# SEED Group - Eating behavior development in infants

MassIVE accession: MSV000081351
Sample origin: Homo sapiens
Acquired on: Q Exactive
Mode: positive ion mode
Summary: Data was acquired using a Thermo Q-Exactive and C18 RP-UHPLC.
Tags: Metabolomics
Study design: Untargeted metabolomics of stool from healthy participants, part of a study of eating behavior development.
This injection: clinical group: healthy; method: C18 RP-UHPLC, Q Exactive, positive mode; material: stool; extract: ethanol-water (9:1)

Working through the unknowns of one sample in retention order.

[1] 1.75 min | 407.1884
	70.065(3)
	164.107(2)
	261.131(73) [C10H22NaO6+]
	262.135(3)
	299.371(2)
	323.195(3)
	346.044(2)
	347.168(21) [C14H28NaO8+ (loss of C2H4O2)]
	386.452(2)
	407.188(100) [C16H32NaO10+ (precursor)]
Assignment: Likely formula C16H32O10 ([M+Na]+, ion C16H32NaO10+).
Structure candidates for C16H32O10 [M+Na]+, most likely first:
CC1OC(OCCOCCOCCOCCOCCO)C(O)C(O)C1O (in silico): 12%
other: 88%

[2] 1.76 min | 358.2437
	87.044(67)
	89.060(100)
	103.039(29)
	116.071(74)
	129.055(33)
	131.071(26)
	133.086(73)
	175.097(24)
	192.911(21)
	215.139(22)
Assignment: By mass alone: 131.071 C6H11O3+, 129.055 C6H9O3+, 116.071 C5H10NO2+, 103.039 C4H7O3+, 89.060 C4H9O2+, 87.044 C4H7O2+. Possible markers: 89.060 (polyethylene glycol unit). Formula: undetermined. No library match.

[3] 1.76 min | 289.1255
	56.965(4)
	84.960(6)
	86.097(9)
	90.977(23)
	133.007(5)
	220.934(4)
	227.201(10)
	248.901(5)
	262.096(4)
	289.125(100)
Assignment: By mass alone: 86.097 C5H12N+. Possible markers: 86.097 (leucine or isoleucine immonium). Formula: undetermined. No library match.

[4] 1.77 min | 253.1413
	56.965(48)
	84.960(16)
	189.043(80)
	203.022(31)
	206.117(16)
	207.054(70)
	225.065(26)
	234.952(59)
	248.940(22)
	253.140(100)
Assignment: Best ion formula, uncertain: C12H22NaO4+. The call may need more than this one scan. Some main peaks are unassigned, so the spectrum may be mixed.

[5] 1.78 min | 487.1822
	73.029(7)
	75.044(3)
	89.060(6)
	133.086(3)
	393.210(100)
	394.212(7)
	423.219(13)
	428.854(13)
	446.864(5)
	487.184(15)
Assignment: By mass alone: 89.060 C4H9O2+, 73.029 C3H5O2+. Formula: undetermined. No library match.

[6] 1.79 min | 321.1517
	88.039(3)
	130.065(6)
	171.138(4)
	188.071(20)
	189.074(6)
	205.097(5)
	207.054(4)
	303.141(100) [C12H24NaO7+ (loss of H2O)]
	304.144(7)
	321.153(79) [C12H26NaO8+ (precursor)]
Assignment: Best ion formula, uncertain: C12H26NaO8+. Another ion of the same compound would help confirm this.

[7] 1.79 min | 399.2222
	57.070(16) [C4H9+]
	71.086(6) [C5H11+]
	73.029(77) [C3H5O2+]
	85.101(8) [C6H13+]
	87.044(7) [C4H7O2+]
	89.060(100) [C4H9O2+]
	95.086(7) [C7H11+]
	111.044(6) [C6H7O2+]
	133.086(39)
	177.050(16)
Assignment: Likely formula C17H34O10 ([M+H]+, ion C17H35O10+).
Structure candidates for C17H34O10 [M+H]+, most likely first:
O=COCCOCCOCCOCCOCCOCCOCCOCCO (in silico): 17%
O=C(O)CCOCCOCCOCCOCCOCCOCCOCCO: 15%
other: 68%

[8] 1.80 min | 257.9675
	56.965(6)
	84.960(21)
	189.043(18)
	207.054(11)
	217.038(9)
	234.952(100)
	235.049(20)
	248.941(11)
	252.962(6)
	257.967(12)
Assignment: Reads as inorganic or metal-containing ion.

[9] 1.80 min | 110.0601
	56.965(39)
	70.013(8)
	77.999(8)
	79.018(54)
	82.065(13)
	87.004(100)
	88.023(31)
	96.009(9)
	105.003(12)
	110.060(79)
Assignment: Best ion formula, uncertain: C6H8NO+. Possibly formed in the source. Some main peaks are unassigned, so the spectrum may be mixed.

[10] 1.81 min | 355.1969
	73.029(71) [C3H5O2+]
	87.044(32) [C4H7O2+]
	89.060(97) [C4H9O2+]
	95.086(9) [C7H11+]
	103.039(100) [C4H7O3+]
	116.071(10)
	133.086(44)
	147.065(18) [C6H11O4+]
	290.897(17)
	314.877(19)
Assignment: Likely formula C15H30O9 ([M+H]+, ion C15H31O9+). This scan alone may not settle the call.
Structure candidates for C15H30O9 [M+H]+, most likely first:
O=COCCOCCOCCOCCOCCOCCOCCO (in silico): 14%
other: 86%

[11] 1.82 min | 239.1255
	84.960(5)
	89.060(70) [C4H9O2+]
	107.070(2)
	121.065(3) [C8H9O+]
	133.086(25)
	177.112(2)
	195.123(3)
	221.115(3) [C11H18NaO3+ (loss of H2O)]
	234.961(2)
	239.126(100) [C11H20NaO4+ (precursor)]
Assignment: Best ion formula, uncertain: C11H20NaO4+. This scan alone may not settle the call.

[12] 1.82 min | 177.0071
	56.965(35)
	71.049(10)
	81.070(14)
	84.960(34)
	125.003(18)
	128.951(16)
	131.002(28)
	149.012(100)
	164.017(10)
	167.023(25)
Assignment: Reads as calcium adduct ion (CaC4H9O5+).

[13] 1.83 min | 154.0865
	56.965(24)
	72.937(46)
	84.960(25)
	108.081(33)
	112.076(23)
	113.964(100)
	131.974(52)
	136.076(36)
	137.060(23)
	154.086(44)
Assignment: The ion is C8H12NO2+. This scan alone may not settle the call. Some main peaks are unassigned, so the spectrum may be mixed.

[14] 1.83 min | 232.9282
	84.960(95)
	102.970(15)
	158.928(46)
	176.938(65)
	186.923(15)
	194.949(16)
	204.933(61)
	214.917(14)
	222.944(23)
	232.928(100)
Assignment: Reads as inorganic or metal-containing ion.

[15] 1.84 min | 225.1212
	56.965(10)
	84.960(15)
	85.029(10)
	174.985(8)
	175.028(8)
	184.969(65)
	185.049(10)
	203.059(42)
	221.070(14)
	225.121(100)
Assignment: Best ion formula, uncertain: C9H18N2NaO3+. Another ion of the same compound would help confirm this. Some main peaks are unassigned, so the spectrum may be mixed.
